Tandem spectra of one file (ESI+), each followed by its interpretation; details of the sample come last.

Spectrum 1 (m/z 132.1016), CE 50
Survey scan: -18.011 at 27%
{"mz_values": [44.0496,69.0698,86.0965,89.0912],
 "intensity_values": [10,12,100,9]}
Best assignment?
Likely Leucine, CC(C)CC(N)C(=O)O or a close isomer (C6H13NO2, [M+H]+). Class: Carboxylic acids and derivatives. RT 3.5 min.
Candidates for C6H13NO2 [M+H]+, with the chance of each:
  Leucine, CC(C)CC(N)C(=O)O 0.82
  not listed 0.18
Peak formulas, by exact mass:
  86.0965 C5H12N+ loss of CH2O2
  69.0698 C5H9+ loss of CH5NO2
  44.0496 C2H6N+ loss of C4H8O2

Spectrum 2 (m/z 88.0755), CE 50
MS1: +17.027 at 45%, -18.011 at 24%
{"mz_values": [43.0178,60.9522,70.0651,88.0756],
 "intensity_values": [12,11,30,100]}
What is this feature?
Likely formula C4H9NO ([M+H]+, ion C4H10NO+). RT 3.5 min.
Candidates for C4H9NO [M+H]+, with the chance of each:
  3-aminobut-3-en-2-ol, C=C(N)C(C)O 0.11
  2-(1-Aziridinyl)ethanol, OCCN1CC1 0.07
  (1-methylaziridin-2-yl)methanol, CN1CC1CO 0.04
  not listed 0.78
Peak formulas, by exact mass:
  88.0756 precursor
  70.0651 C4H8N+ loss of H2O
  43.0178 C2H3O+ loss of C2H7N

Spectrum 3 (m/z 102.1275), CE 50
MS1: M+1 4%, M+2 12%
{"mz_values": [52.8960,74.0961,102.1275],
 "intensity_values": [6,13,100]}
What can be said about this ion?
Likely formula C6H15N ([M+H]+, ion C6H16N+). Class: Organonitrogen compounds. A better scan would help confirm this. RT 3.5 min.
Candidates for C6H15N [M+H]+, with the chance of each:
  Triethylamine, CCN(CC)CC 0.38
  hexylamine, CCCCCCN 0.15
  not listed 0.47
Peak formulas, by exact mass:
  102.1275 precursor
  74.0961 C4H12N+ loss of C2H4

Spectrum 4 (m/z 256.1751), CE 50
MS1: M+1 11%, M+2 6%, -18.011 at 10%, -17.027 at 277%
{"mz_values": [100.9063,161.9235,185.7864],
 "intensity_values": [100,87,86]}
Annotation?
Ion formula C10H26NO6+; adduct and structure open. Another ion of the same compound would help confirm this. Much of the strong signal is not assigned to this ion. RT 3.5 min.

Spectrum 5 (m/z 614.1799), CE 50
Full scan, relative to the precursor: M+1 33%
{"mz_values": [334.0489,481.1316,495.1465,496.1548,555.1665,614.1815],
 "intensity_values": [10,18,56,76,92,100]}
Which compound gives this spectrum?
Ranked ion formulas (unconfirmed): C37H28NO8+, score 0.42. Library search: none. RT 3.5 min.

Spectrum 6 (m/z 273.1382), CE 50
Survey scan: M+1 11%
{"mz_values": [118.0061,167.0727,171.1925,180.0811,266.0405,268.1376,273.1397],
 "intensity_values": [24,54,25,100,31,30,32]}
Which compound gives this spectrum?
Ion formula C19H17N2+; adduct and structure open. A better scan would help confirm this. RT 3.5 min.
Candidates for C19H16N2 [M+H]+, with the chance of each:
  9-(2-pyridin-2-ylethyl)carbazole, c1ccc(CCn2c3ccccc3c3ccccc32)nc1 0.07
  9-(2-pyridin-4-ylethyl)carbazole, c1ccc2c(c1)c1ccccc1n2CCc1ccncc1 0.05
  not listed 0.88
Peak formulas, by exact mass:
  273.1397 precursor
  180.0811 C13H10N+ loss of C6H7N
  167.0727 C12H9N+•

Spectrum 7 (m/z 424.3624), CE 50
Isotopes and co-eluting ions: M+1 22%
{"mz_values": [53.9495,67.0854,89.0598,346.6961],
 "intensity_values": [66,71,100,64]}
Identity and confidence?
Ion formula probably C22H50NO6+. A better scan would help confirm this. Much of the strong signal is not assigned to this ion. RT 3.5 min.

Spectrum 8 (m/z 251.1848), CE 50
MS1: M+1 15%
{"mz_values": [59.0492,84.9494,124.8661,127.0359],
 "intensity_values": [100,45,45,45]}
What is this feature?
Ion formula probably C12H27O5+. Much of the strong signal is not assigned to this ion. RT 3.5 min.

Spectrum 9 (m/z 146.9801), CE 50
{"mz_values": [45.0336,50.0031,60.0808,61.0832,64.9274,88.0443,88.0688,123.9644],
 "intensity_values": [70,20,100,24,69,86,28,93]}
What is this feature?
Likely inorganic or metal-containing ion. A better scan would help confirm this. The spectrum may be mixed. RT 3.5 min.

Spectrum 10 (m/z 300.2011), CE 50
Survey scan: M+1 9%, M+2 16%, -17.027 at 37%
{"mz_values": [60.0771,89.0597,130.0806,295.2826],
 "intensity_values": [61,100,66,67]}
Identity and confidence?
Ion formula C12H30NO7+; adduct and structure open. A better scan would help confirm this. Much of the strong signal is not assigned to this ion. RT 3.5 min.

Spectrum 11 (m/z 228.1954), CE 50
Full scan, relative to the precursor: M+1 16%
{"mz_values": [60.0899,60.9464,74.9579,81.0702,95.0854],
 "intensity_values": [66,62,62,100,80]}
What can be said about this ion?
Ion formula C13H26NO2+; adduct and structure open. RT 3.5 min.

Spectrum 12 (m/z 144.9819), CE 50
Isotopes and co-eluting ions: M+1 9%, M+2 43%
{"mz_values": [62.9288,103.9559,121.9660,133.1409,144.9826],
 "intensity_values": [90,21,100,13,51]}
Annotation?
Likely inorganic or metal-containing ion. RT 3.5 min.

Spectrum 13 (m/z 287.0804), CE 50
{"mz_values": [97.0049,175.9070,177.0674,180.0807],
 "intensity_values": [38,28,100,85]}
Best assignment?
[M+H]+ of C9H20O6P2; best candidate, uncertain: CCC1(COP(C)(=O)OC)COP(C)(=O)OC1. RT 3.5 min.
Candidates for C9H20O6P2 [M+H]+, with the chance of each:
  CCC1(COP(C)(=O)OC)COP(C)(=O)OC1 0.53
  not listed 0.47
Peak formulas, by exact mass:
  177.0674 C7H14O3P+ loss of C2H7O3P
  97.0049 CH6O3P+ loss of C8H15O3P

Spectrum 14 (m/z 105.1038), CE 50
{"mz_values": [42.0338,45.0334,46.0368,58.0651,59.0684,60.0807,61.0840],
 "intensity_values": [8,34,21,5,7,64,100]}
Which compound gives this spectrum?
No formula scored well. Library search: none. The spectrum may be mixed. RT 3.5 min.

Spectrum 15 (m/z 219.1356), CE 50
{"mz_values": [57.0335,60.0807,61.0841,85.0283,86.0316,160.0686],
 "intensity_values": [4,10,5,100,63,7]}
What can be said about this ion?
No formula scored well. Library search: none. The spectrum may be mixed. RT 3.5 min.

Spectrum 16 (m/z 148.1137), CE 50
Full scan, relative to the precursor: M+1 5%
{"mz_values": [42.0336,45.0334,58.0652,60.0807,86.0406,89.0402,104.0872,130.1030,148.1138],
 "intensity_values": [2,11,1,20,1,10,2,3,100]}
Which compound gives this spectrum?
Neutral losses: H2O to 130.1030, C3H9N to 89.0402. No formula scored well. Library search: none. RT 3.5 min.

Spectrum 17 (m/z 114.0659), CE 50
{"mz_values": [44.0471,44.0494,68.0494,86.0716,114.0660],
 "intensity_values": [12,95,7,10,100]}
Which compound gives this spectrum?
Likely formula C4H7N3O ([M+H]+, ion C4H8N3O+). RT 3.5 min.
Candidates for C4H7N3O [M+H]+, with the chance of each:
  Creatinine, CN1CC(=O)NC1=N 0.14
  not listed 0.86
Peak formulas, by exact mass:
  114.0660 precursor
  86.0716 C3H8N3+ loss of CO
  44.0494 C2H6N+ loss of C2H2N2O

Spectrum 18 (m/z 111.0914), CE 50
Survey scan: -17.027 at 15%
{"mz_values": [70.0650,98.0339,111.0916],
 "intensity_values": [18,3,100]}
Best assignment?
Ion formula C6H11N2+; adduct and structure open. A better scan would help confirm this. RT 3.5 min.
Peak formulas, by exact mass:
  111.0916 precursor
  70.0650 C4H8N+ loss of C2H3N

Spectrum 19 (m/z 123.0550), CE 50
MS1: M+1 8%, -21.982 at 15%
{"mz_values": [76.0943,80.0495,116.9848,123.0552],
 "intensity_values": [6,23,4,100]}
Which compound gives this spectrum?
Likely formula C6H6N2O ([M+H]+, ion C6H7N2O+). RT 3.5 min.
Candidates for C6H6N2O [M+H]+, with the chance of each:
  Nicotinamide, NC(=O)c1cccnc1 0.43
  Isonicotinamide, NC(=O)c1ccncc1 0.11
  4H-pyrrolo[1,2-e][1,2,5]oxadiazine, C1=NOc2cccn2C1 0.04
  not listed 0.42
Peak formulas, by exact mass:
  123.0552 precursor
  80.0495 C5H6N+ loss of HNCO

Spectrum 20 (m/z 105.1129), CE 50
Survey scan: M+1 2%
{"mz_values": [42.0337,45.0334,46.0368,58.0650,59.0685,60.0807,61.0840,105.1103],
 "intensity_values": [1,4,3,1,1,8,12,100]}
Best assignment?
No formula scored well. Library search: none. RT 3.5 min.

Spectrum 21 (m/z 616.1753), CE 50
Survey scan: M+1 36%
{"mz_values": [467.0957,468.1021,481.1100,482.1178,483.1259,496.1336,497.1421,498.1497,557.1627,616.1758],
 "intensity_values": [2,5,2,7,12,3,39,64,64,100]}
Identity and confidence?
Ranked ion formulas (unconfirmed): C24H36NNaO14P+, score 0.13. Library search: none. RT 3.5 min.

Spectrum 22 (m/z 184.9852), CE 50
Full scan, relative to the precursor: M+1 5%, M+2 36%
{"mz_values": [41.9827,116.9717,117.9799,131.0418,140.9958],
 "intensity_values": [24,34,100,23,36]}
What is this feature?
Likely inorganic or metal-containing ion. RT 3.5 min.

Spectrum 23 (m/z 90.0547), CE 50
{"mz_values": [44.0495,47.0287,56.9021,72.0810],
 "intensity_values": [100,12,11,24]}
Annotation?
Likely formula C3H7NO2 ([M+H]+, ion C3H8NO2+). A better scan would help confirm this. RT 3.5 min.
Candidates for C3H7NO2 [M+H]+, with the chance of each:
  Alanine, CC(N)C(=O)O 0.14
  Sarcosine, CNCC(=O)O 0.04
  beta-Alanine, NCCC(=O)O 0.03
  not listed 0.79
Peak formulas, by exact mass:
  44.0495 C2H6N+ loss of CH2O2

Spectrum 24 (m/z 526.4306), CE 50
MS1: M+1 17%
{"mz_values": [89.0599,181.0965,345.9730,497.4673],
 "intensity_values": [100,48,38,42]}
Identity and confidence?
Ion formula probably C27H60NO8+. A better scan would help confirm this. Much of the strong signal is not assigned to this ion. RT 3.5 min.

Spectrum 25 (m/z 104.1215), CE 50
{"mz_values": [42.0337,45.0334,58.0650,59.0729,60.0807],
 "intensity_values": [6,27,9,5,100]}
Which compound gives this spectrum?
No formula scored well. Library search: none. The spectrum may be mixed. RT 3.5 min.

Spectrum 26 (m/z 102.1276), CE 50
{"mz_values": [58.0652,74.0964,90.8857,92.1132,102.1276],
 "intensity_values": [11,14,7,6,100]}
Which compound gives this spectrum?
Likely formula C6H15N ([M+H]+, ion C6H16N+). RT 3.5 min.
Candidates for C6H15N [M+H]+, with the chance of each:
  Triethylamine, CCN(CC)CC 0.41
  hexylamine, CCCCCCN 0.25
  1,3-Dimethylbutylamine, CC(C)CC(C)N 0.05
  not listed 0.29
Peak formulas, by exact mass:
  102.1276 precursor
  74.0964 C4H12N+ loss of C2H4
  58.0652 C3H8N+ loss of C3H8

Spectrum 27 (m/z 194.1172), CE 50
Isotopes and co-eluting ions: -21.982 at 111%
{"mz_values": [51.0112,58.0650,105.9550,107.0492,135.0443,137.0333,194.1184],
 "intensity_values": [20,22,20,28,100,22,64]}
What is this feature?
Neutral losses: C3H9N to 135.0443. No formula scored well. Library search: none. RT 3.5 min.

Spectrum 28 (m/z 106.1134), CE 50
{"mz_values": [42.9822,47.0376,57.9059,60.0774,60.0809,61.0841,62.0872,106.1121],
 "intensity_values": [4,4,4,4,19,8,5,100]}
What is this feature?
Ion formula C5H14NO+; adduct and structure open. What was isolated is the M+2 isotope of that ion. RT 3.6 min.

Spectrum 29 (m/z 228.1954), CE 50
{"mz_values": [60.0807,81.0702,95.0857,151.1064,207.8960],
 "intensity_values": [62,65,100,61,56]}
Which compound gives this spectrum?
Likely formula C13H25NO2 ([M+H]+, ion C13H26NO2+). RT 3.6 min.
Candidates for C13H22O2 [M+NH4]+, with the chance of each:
  Neryl propionate, CCC(=O)OCC=C(C)CCC=C(C)C 0.11
  not listed 0.89
Peak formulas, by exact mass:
  95.0857 C7H11+ loss of C6H15NO2
  81.0702 C6H9+ loss of C7H17NO2
  60.0807 C3H10N+ loss of C10H16O2

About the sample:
Species: Homo sapiens (uninfected)
Instrument: Thermo Orbitrap Exploris 240
Health: uninfected
Material: red blood cells
Time: 8 h
Treatment: vehicle (DMSO)
Run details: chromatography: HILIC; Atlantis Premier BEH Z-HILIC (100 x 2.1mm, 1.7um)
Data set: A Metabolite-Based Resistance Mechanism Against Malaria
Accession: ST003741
